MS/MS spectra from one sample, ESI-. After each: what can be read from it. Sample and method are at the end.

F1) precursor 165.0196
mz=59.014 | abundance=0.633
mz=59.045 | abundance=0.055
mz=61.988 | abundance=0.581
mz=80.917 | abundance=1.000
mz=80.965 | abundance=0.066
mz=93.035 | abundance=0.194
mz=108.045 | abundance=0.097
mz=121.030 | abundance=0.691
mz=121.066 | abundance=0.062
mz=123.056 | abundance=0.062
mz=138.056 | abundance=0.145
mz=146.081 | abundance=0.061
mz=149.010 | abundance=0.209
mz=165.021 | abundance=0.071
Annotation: The ion is C8H5O4-. Some main peaks are unassigned, so the spectrum may be mixed. The spectrum may be mixed. Elutes at 5.3 min. CE 40.

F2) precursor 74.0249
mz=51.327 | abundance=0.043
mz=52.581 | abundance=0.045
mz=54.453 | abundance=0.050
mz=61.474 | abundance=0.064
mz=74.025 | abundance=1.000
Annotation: Best ion formula, uncertain: C2H4NO2-. May be an in-source fragment. Elutes at 5.3 min. CE 40.

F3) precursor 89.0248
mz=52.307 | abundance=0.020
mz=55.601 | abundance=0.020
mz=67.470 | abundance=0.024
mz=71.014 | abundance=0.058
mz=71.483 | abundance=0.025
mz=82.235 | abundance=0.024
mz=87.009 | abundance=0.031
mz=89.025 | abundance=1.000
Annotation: The ion is C3H5O3-. This scan alone may not settle the call. Elutes at 5.4 min. CE 40.

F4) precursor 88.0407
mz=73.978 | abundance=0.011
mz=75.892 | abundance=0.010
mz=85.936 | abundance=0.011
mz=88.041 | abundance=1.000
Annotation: Best ion formula, uncertain: C3H6NO2-. Elutes at 5.4 min. CE 40.

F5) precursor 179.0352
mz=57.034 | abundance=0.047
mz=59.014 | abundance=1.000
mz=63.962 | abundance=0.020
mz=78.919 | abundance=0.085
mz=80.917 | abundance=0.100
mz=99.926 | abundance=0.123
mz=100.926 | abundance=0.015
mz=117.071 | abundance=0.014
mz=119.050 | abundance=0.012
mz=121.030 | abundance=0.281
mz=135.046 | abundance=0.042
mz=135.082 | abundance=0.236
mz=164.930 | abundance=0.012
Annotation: Fragments with one fitting formula: 59.014 C2H3O2-. The spectrum may be mixed. Elutes at 5.5 min. CE 40.

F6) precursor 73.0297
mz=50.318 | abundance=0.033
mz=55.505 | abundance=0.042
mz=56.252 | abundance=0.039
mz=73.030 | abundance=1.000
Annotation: The ion is C3H5O2-. May be an in-source fragment. The spectrum may be mixed. Elutes at 5.6 min. CE 40.

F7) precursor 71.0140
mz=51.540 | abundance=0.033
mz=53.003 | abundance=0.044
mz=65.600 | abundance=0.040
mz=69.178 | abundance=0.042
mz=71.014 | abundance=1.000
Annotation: The ion is C3H3O2-. This scan alone may not settle the call. Elutes at 5.7 min. CE 40.

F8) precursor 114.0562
mz=54.067 | abundance=0.012
mz=59.090 | abundance=0.013
mz=66.035 | abundance=0.021 | assignment=C4H4N- (CH4O2 lost)
mz=71.014 | abundance=0.092 | assignment=C3H3O2- (C2H5N lost)
mz=71.050 | abundance=0.020 | assignment=C4H7O- (HNCO lost)
mz=73.942 | abundance=0.012
mz=87.009 | abundance=0.058
mz=93.091 | abundance=0.014
mz=96.009 | abundance=0.013
mz=114.056 | abundance=1.000 | assignment=C5H8NO2- (precursor)
Annotation: Likely formula C5H9NO2 ([M-H]-, ion C5H8NO2-). This scan alone may not settle the call. Elutes at 5.8 min. CE 40.
Structure candidates for C5H9NO2 [M-H]-, most likely first: 2-aminocyclobutane-1-carboxylic acid, NC1CCC1C(=O)O 0.07 | 4-methylazetidine-2-carboxylic acid, CC1CC(C(=O)O)N1 0.03 | other 0.90

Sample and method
Organism or sample type: Mus musculus
Instrument: Thermo Q Exactive Plus Orbitrap
Run details: treatment: untreated; material: bone marrow-derived macrophages; genotype: wild type; chromatography: HILIC; XBridge Amide (100 x 4.6mm, 3.5um)
Data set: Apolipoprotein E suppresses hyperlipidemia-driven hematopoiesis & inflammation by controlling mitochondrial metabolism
